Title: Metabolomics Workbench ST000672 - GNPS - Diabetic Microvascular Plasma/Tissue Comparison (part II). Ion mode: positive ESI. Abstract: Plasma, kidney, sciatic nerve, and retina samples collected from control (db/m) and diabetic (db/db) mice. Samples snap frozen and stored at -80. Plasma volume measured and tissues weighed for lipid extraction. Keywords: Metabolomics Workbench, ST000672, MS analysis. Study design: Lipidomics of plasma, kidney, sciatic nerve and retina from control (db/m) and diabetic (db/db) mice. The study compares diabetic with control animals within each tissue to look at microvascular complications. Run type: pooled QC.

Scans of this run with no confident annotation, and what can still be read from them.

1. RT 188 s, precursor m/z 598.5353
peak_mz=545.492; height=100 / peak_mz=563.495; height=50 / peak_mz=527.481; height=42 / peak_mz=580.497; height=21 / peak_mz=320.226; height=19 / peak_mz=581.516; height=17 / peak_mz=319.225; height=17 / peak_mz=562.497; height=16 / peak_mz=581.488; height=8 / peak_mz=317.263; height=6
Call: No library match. Tentative formulas, best first: C36H72NO5+ (58% of fragment height).

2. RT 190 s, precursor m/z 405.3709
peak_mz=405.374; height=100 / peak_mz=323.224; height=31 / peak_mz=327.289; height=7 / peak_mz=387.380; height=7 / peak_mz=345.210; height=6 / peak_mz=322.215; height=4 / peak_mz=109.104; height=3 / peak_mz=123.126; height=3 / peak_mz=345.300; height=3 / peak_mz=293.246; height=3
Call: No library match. Formula: undetermined.

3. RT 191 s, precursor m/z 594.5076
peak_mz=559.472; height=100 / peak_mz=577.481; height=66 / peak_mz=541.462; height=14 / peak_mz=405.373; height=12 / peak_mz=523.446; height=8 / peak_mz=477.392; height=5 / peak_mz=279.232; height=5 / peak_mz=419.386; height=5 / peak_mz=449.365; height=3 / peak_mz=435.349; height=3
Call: Likely formula C36H64O5 ([M+NH4]+, ion C36H68NO5+).
Peak formulas, by exact mass: 577.481: C36H65O5+ loss of NH3 | 559.472: C36H63O4+ loss of H2O + NH3 | 541.462: C36H61O3+ loss of 2 H2O + NH3 | 405.373: C27H49O2+ loss of C9H19NO3 | 279.232: C18H31O2+

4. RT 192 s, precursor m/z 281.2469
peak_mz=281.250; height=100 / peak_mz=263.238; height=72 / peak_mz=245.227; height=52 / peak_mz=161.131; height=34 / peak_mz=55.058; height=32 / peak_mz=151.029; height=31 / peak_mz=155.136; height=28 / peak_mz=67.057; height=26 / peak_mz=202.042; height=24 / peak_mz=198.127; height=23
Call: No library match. Formula: undetermined. Neutral losses: H2O to 263.238, 2 H2O to 245.227.

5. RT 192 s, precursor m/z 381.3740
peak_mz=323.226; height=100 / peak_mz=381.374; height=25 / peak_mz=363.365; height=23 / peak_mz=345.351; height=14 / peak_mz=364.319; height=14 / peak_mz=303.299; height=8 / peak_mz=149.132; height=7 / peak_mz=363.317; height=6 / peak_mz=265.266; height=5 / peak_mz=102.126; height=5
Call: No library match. Formula: undetermined. Neutral losses: H2O to 363.365.

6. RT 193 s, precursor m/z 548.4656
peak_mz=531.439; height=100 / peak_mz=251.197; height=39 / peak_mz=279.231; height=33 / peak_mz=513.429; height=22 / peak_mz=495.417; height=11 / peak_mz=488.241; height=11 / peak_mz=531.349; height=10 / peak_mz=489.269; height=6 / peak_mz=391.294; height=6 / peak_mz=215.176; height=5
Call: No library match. Formula: undetermined. Neutral losses: H2O + NH3 to 513.429.

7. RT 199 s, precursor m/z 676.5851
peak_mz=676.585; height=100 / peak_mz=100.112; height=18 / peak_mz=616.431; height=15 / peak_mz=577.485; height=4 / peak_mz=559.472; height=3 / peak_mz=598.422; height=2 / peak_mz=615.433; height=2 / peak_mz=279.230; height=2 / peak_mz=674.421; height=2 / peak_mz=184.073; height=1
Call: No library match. Formula: undetermined. Fragments with one fitting formula: 100.112 C6H14N+.

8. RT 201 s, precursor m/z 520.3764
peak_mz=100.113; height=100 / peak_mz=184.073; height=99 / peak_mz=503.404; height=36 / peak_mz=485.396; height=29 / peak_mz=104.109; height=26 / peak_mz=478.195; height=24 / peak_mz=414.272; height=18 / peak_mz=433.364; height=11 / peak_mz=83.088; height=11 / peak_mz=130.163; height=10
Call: Ion formula probably C27H55NO6P+. Likely class: Glycerophospholipids.
Peak formulas, by exact mass: 184.073: C5H15NO4P+ | 100.113: C6H14N+

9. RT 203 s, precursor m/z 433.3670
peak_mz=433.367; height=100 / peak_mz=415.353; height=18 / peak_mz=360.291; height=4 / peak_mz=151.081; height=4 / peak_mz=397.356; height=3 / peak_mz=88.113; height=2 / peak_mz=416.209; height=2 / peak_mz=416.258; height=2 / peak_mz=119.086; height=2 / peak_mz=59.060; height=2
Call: Ion formula probably C28H49O3+.

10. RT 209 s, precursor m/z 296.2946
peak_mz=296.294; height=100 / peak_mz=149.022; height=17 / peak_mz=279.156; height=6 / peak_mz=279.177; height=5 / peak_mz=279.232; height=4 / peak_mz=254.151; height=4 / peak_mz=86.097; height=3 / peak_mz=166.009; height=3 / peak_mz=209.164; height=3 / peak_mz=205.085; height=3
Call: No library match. Formula: undetermined. Fragments with one fitting formula: 86.097 C5H12N+. Possible markers: 86.097 (leucine or isoleucine immonium).

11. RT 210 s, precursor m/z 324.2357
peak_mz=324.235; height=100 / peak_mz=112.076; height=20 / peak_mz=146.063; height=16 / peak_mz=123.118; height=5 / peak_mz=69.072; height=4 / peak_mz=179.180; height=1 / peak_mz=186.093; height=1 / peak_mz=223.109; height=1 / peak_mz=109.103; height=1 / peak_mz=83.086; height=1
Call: Ion formula probably C19H34NOS+.
Peak formulas, by exact mass: 324.235: C19H34NOS+ (precursor) | 179.180: C13H23+ loss of C6H11NOS | 146.063: C6H12NOS+ loss of C13H22 | 123.118: C9H15+ | 112.076: C6H10NO+ | 83.086: C6H11+

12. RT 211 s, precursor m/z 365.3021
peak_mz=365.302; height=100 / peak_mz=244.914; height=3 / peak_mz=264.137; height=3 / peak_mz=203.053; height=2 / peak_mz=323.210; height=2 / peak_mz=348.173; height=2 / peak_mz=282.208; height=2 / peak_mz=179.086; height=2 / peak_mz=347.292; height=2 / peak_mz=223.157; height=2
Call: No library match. Formula: undetermined. Neutral losses: H2O to 347.292.

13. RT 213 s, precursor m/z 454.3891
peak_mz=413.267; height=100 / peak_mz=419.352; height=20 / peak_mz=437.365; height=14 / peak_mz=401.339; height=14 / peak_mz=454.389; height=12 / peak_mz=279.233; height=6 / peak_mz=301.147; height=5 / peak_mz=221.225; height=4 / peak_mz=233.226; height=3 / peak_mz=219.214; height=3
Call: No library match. Formula: undetermined. Neutral losses: NH3 to 437.365, H2O + NH3 to 419.352.

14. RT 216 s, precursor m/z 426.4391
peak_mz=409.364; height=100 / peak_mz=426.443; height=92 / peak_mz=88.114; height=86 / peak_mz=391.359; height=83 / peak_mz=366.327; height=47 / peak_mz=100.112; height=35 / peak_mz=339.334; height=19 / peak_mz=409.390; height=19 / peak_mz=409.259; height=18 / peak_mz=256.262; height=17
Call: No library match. Formula: undetermined. Fragments with one fitting formula: 100.112 C6H14N+.

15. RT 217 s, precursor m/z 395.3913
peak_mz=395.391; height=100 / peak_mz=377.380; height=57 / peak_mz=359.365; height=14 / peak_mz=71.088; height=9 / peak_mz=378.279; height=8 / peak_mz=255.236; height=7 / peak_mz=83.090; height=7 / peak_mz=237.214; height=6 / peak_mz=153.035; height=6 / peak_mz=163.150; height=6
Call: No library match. Formula: undetermined.

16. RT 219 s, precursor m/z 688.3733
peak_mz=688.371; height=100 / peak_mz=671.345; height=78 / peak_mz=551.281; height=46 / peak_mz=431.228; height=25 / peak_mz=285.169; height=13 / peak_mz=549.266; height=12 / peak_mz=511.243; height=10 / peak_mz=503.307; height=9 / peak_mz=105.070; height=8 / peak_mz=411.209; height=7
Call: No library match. Formula: undetermined. Fragments with one fitting formula: 105.070 C8H9+.

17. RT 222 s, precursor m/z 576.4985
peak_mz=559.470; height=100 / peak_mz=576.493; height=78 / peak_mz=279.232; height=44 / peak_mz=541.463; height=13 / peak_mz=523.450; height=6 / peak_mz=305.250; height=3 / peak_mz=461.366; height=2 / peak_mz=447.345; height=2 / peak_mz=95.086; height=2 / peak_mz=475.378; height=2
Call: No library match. Tentative formulas, best first: C36H66NO4+ (93% of fragment height). If right, neutral C36H62O4, [M+NH4]+. Assuming C36H66NO4+: main product ions: 559.470 C36H63O4+, 541.463 C36H61O3+, 523.450 C36H59O2+, 279.232 C18H31O2+. Neutral losses: H2O + NH3 to 541.463.

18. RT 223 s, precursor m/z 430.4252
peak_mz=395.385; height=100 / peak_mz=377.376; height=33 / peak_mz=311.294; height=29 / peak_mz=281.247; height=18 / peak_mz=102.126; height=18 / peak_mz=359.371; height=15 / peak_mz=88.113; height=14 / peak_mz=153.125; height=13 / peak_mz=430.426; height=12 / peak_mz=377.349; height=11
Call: Ion formula probably C26H56NO3+. A better scan would help confirm this.

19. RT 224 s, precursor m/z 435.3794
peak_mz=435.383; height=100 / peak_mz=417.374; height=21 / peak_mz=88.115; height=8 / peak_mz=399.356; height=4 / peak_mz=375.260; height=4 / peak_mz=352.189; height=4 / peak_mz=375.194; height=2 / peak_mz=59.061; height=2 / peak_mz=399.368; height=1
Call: Ion formula probably C26H52NaO3+. Another ion of the same compound would help confirm this.

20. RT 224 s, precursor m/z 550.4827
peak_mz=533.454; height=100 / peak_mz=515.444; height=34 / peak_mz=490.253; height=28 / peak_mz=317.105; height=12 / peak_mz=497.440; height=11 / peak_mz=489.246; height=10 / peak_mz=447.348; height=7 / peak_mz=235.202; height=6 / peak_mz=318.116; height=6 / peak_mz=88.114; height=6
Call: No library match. Tentative formulas, best first: C34H64NO4+ (30% of fragment height). Assuming C34H64NO4+: fragment formulas: 533.454 C34H61O4+, 515.444 C34H59O3+.

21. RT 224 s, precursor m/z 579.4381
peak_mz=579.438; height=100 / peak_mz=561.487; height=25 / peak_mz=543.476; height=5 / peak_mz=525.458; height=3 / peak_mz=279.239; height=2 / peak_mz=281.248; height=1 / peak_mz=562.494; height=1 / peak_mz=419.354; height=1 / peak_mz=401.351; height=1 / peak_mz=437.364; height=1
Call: Ion formula probably C36H60NaO4+. Another ion of the same compound would help confirm this.

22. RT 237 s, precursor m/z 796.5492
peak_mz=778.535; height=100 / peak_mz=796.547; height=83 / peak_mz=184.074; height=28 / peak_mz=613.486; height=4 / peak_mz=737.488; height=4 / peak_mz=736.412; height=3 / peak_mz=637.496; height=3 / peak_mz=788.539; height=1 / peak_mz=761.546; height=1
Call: Likely formula C44H78NO9P ([M+H]+, ion C44H79NO9P+).
Peak formulas, by exact mass: 796.547: C44H79NO9P+ (precursor) | 778.535: C44H77NO8P+ loss of H2O | 613.486: C39H65O5+ loss of C5H14NO4P | 184.074: C5H15NO4P+

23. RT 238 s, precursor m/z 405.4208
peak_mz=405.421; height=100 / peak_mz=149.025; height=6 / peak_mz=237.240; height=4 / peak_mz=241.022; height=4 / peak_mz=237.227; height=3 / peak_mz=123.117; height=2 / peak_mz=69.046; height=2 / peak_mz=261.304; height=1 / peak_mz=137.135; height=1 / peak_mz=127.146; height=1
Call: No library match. Formula: undetermined. Fragments with one fitting formula: 123.117 C9H15+, 69.046 C3H5N2+.

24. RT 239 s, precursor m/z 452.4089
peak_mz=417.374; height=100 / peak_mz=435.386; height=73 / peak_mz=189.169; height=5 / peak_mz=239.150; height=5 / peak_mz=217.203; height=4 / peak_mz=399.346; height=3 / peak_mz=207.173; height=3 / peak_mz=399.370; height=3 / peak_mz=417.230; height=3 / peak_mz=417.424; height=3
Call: Likely formula C28H50O3 ([M+NH4]+, ion C28H54NO3+).
Candidates for C28H50O3 [M+NH4]+, with the chance of each: 15-(5-nonylfuran-2-yl)pentadecanoic acid, CCCCCCCCCc1ccc(CCCCCCCCCCCCCCC(=O)O)o1, p=0.40 | none of these, p=0.60
Peak formulas, by exact mass: 435.386: C28H51O3+ loss of NH3 | 417.374: C28H49O2+ loss of H2O + NH3

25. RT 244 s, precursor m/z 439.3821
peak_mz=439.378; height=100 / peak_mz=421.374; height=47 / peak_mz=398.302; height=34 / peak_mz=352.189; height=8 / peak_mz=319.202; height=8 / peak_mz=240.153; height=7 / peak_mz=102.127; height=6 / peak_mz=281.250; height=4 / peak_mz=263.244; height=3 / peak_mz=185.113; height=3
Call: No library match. Formula: undetermined. Neutral losses: H2O to 421.374. Fragments with one fitting formula: 102.127 C6H16N+.

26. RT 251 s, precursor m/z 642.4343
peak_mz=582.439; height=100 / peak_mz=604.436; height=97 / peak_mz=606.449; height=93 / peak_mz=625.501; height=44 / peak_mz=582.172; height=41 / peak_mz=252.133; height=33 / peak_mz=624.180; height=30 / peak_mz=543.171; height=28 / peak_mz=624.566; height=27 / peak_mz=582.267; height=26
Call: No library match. Formula: undetermined.

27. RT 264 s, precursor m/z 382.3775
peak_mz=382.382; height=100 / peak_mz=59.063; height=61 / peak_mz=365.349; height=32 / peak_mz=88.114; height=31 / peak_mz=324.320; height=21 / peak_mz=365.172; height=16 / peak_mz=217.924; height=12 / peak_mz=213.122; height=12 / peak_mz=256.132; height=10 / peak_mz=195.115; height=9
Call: Ion formula probably C23H48N3O+. A better scan would help confirm this.

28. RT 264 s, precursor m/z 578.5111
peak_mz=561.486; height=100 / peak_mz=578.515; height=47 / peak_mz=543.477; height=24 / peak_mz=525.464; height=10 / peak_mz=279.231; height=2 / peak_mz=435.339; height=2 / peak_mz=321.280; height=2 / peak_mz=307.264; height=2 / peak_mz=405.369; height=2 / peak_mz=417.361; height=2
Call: Likely formula C36H64O4 ([M+NH4]+, ion C36H68NO4+). Likely class: Fatty Acyls.
Candidates for C36H64O4 [M+NH4]+, with the chance of each: CCCCCCC1C=CC(CCCCCCCC(=O)O)C(C=CCCCCCCCC(=O)O)C1CCCCCC, p=0.30 | CCCCCC=CCC1C(CCCCCC)C=CC(CCCCCCCC(=O)O)C1CCCCCCCC(=O)O, p=0.13 | CCCCCC1C=CC(CCCCCCCCC(=O)O)C(C=CCCCCCCCCC(=O)O)C1CCCCC, p=0.09 | none of these, p=0.48
Peak formulas, by exact mass: 578.515: C36H68NO4+ (precursor) | 561.486: C36H65O4+ loss of NH3 | 543.477: C36H63O3+ loss of H2O + NH3 | 525.464: C36H61O2+ loss of 2 H2O + NH3

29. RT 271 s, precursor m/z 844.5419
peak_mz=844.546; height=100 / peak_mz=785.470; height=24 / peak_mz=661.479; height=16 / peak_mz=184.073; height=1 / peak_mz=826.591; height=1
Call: Probably PC 38:6;O, C46H80NO9P, as [M+Na]+.
Peak formulas, by exact mass: 844.546: C46H80NNaO9P+ (precursor) | 785.470: C43H71NaO9P+ loss of C3H9N

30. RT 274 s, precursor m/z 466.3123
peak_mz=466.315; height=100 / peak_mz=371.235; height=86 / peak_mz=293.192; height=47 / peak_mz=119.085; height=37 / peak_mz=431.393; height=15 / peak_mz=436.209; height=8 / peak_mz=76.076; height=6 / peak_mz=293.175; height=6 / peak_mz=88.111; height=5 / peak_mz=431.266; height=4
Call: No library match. Formula: undetermined. Fragments with one fitting formula: 88.111 C5H14N+, 76.076 C3H10NO+.

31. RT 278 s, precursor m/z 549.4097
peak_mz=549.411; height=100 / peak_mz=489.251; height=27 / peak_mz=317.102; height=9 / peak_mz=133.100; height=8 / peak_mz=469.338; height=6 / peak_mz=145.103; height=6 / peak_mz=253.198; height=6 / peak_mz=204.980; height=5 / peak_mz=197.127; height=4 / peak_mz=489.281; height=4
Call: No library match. Formula: undetermined.

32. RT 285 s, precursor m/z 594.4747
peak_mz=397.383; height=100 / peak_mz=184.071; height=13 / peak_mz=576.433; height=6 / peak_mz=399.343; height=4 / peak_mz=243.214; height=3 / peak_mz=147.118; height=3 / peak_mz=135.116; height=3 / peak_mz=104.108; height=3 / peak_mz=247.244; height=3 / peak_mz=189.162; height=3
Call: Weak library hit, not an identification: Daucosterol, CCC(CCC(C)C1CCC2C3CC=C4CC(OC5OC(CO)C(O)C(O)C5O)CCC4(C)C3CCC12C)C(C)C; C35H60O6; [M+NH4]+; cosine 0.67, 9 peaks. Formula: undetermined.

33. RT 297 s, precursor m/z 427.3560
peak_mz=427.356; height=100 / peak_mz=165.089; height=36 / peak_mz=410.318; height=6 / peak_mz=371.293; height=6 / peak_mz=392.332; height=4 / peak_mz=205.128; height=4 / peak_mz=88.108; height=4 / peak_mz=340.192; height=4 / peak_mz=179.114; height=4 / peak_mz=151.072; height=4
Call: Ion formula probably C29H47O2+.

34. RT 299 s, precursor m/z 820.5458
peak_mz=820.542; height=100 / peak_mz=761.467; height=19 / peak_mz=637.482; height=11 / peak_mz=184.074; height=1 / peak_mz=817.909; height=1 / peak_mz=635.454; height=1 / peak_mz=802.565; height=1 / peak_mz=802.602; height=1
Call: Ion formula probably C44H80NNaO9P+. Another ion of the same compound would help confirm this.
